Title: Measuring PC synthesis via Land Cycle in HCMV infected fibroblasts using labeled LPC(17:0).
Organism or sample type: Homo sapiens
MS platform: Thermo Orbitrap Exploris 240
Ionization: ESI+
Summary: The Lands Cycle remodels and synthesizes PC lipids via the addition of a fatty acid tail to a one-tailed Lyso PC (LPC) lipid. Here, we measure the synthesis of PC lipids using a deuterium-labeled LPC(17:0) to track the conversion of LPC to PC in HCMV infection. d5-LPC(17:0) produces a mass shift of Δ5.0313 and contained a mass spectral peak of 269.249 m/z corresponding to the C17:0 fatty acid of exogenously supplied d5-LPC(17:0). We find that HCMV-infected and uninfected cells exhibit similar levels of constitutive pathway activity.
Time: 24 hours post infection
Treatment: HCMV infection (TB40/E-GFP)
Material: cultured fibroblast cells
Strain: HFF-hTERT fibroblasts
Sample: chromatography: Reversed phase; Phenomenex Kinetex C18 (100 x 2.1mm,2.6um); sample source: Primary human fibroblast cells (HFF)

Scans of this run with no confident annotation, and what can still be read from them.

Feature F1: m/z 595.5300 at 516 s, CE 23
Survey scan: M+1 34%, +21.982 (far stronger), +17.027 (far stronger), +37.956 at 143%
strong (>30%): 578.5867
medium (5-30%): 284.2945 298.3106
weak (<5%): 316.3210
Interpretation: Best ion formula, uncertain: C37H71O5+. This ion alone may not settle the call. Much of the strong signal is not assigned to this ion.

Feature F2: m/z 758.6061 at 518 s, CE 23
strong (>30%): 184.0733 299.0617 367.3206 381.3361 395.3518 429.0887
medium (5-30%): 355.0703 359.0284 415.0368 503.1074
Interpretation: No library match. No formula scored well. The spectrum may be mixed.

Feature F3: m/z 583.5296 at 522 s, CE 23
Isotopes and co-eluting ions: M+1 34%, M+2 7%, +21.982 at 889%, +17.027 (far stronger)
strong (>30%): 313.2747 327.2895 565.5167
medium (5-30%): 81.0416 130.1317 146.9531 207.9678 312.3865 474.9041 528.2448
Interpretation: The ion is C36H71O5+. This ion alone may not settle the call.

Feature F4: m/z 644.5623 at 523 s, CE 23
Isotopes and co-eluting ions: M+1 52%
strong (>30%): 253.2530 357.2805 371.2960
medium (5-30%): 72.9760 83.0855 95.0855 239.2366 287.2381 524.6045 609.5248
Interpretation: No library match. No formula scored well. Precursor loses H2O + NH3 to 609.5248.

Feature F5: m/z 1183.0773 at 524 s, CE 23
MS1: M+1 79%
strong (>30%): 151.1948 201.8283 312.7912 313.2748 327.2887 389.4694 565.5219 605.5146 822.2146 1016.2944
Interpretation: Best ion formula, uncertain: C72H144NO10+. This ion alone may not settle the call. Much of the strong signal is not assigned to this ion.

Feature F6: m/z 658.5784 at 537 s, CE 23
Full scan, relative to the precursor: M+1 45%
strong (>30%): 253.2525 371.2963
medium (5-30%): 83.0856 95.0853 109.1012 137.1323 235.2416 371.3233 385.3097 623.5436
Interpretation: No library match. No formula scored well.

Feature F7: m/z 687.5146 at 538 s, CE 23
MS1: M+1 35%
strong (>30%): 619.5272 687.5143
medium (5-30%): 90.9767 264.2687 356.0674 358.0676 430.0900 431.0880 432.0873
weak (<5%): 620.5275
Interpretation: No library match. Formula candidates: C37H71N2O9+, score 0.10.

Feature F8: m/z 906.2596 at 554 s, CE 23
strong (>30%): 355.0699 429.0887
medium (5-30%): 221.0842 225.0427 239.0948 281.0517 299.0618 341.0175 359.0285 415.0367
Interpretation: Likely siloxane background ion. (p = 0.95)

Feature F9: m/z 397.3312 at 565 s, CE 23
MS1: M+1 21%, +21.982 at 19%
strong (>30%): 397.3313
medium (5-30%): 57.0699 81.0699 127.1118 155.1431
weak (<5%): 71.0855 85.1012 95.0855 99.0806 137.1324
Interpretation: The ion is C24H45O4+. Class: Fatty Acyls. (p = 0.99).
Fragment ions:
- m/z 57.0699 C4H9+
- m/z 71.0855 C5H11+
- m/z 81.0699 C6H9+
- m/z 85.1012 C6H13+
- m/z 95.0855 C7H11+
- m/z 99.0806 C6H11O+
- m/z 127.1118 C8H15O+
- m/z 137.1324 C10H17+
- m/z 155.1431 C10H19O+
- m/z 397.3313 C24H45O4+ precursor
Structure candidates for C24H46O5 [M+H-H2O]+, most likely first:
- [2-(hydroxymethyl)-2-(octanoyloxymethyl)butyl] decanoate, CCCCCCCCCC(=O)OCC(CC)(CO)COC(=O)CCCCCCC: 0.18
- not listed: 0.82

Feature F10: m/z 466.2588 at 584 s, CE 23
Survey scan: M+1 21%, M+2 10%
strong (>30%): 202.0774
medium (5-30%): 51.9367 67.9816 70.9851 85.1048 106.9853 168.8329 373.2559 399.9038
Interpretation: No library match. Formula candidates: C28H36NO5+, score 0.21.

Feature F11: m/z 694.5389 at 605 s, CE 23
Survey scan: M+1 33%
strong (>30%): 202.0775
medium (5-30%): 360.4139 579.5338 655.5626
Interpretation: Best ion formula, uncertain: C39H77KNO6+. This ion alone may not settle the call.

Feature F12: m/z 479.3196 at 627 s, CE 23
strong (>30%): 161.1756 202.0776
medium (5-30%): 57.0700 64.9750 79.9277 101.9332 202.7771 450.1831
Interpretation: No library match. No formula scored well. The spectrum may be mixed.

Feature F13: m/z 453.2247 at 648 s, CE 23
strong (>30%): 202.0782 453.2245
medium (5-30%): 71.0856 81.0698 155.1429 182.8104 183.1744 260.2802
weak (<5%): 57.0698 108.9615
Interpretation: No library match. Formula candidates: C25H34NaO6+, score 0.43. The spectrum may be mixed.

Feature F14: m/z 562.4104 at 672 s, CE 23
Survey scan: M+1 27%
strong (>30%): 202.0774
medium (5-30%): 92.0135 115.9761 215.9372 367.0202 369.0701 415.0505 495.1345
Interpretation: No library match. Formula candidates: C33H56NO6+, score 0.18.

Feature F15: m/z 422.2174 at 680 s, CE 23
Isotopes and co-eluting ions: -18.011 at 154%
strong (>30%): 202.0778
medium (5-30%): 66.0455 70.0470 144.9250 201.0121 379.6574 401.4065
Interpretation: Best ion formula, uncertain: C22H32NO7+. This ion alone may not settle the call. (p = 0.80)

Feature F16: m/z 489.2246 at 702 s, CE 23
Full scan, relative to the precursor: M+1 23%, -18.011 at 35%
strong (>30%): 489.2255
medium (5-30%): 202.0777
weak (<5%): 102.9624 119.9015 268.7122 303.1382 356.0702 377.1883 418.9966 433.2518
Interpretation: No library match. No formula scored well.

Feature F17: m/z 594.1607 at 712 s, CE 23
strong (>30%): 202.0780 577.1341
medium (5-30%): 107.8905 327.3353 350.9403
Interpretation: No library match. Formula candidates: C27H34BrFN3O6+, score 0.15. Precursor loses NH3 to 577.1341.

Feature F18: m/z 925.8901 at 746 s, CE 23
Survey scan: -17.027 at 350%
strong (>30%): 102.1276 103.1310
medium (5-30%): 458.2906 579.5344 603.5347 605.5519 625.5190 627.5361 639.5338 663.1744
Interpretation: Best ion formula, uncertain: C57H117N2O6+. This ion alone may not settle the call.

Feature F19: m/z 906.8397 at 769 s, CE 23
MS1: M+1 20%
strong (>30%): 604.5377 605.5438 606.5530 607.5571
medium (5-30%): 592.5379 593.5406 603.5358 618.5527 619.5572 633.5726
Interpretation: The ion is C57H110NO6+. The selected precursor is its M+2 isotope peak.

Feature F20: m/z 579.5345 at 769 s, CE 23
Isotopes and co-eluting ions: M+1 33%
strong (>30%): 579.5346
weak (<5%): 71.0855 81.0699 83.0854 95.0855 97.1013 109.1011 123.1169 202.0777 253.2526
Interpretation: Best ion formula, uncertain: C37H71O4+. Class: Glycerolipids. (p = 0.61).
Fragment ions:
- m/z 71.0855 C5H11+
- m/z 81.0699 C6H9+
- m/z 83.0854 C6H11+
- m/z 95.0855 C7H11+
- m/z 97.1013 C7H13+
- m/z 109.1011 C8H13+
- m/z 123.1169 C9H15+
- m/z 253.2526 C17H33O+
- m/z 579.5346 C37H71O4+ precursor

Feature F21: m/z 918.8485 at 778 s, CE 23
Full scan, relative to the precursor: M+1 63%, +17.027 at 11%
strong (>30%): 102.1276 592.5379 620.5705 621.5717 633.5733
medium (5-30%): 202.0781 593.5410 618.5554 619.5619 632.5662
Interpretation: The ion is C58H112NO6+.

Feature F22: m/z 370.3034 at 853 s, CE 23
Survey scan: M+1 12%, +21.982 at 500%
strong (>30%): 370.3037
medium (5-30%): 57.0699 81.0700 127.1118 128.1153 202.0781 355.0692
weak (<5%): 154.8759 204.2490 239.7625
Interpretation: The ion is C22H41O4+. The selected precursor is its M+1 isotope peak.

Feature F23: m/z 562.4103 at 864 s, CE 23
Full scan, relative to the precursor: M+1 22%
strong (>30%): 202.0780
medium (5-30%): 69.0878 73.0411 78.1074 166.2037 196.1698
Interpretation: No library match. Formula candidates: C33H56NO6+, score 0.26.

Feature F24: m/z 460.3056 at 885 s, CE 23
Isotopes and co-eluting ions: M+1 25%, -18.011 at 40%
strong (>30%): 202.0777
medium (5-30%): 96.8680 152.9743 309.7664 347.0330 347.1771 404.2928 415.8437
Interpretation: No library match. Formula candidates: C27H42NO5+, score 0.20.

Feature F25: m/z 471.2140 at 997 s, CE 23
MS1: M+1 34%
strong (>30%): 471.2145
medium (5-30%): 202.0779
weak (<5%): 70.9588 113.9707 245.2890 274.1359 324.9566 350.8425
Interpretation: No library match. Formula candidates: C23H36O8P+, score 0.10.

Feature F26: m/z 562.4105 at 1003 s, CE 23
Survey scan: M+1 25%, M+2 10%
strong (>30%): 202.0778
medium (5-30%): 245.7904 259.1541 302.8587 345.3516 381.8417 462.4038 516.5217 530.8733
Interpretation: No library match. Formula candidates: C33H56NO6+, score 0.38.

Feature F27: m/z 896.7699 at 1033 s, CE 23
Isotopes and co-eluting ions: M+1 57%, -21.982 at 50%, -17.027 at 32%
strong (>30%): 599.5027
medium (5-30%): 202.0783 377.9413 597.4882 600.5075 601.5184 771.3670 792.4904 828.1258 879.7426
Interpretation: Best ion formula, uncertain: C55H103NNaO6+. This ion alone may not settle the call. (p = 0.86).
Fragment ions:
- m/z 599.5027 C39H67O4+
- m/z 601.5184 C39H69O4+
- m/z 879.7426 C55H100NaO6+ (NH3 lost)

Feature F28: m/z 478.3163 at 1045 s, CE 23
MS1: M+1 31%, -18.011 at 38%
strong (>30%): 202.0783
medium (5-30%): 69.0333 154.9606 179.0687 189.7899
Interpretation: Best ion formula, uncertain: C27H44NO6+. (p = 0.55).
Fragment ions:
- m/z 69.0333 C4H5O+

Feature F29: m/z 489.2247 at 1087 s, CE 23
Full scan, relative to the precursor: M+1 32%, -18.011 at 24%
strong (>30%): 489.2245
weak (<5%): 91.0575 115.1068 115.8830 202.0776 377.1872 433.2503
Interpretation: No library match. No formula scored well.

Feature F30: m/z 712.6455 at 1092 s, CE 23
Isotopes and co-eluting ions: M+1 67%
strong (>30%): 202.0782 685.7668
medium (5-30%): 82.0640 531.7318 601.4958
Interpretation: The ion is C43H86NO6+. A better scan would help confirm this.

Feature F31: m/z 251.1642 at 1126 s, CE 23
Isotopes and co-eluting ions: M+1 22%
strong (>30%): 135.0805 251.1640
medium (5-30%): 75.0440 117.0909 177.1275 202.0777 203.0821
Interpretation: Best ion formula, uncertain: C15H23O3+. (p = 0.56).
Fragment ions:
- m/z 75.0440 C3H7O2+
- m/z 117.0909 C6H13O2+
- m/z 135.0805 C9H11O+
- m/z 177.1275 C12H17O+ (C3H6O2 lost)
- m/z 251.1640 C15H23O3+ precursor

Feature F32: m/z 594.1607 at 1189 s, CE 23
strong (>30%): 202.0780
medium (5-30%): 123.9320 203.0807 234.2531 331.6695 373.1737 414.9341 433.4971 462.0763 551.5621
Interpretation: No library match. No formula scored well. The spectrum may be mixed.

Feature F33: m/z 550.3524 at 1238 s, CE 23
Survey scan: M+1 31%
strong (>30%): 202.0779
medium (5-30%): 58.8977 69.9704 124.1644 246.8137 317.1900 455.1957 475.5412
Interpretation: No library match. Formula candidates: C34H48NO5+, score 0.15.

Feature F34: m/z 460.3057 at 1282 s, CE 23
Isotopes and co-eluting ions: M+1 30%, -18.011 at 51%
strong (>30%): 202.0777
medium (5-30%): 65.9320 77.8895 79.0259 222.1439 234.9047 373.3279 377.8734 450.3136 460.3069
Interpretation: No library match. Formula candidates: C27H42NO5+, score 0.20.
